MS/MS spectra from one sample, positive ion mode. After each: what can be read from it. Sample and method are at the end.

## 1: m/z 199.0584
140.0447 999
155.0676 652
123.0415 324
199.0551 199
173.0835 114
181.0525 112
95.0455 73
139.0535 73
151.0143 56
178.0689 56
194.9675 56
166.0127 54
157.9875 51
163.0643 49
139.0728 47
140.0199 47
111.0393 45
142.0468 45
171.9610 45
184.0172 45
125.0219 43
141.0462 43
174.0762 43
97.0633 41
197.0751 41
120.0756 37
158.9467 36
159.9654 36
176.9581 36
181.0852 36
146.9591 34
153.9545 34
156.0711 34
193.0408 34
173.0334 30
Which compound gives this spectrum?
Ion formula C9H11O5+; adduct and structure open. A better scan would help confirm this. RT = 1.8 min

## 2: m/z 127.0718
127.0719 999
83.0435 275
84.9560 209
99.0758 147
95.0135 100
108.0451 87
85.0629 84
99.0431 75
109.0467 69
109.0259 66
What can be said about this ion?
Tentative composition C5H12NaO2+. A better scan would help confirm this. RT = 0.7 min

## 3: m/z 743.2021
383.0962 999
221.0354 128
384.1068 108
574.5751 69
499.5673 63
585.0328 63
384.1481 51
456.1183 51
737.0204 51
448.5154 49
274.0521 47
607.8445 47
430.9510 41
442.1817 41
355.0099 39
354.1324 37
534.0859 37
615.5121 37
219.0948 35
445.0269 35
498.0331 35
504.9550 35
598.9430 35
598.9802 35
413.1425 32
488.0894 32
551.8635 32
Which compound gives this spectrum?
Candidate ion formulas, none certain: C32H39O20+ (score 0.46, explains 63%). RT = 1.8 min

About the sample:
Species: Homo sapiens
MS platform: maXis
Clinical group: healthy
Material: skin
Study: DrugMetabolism
Repository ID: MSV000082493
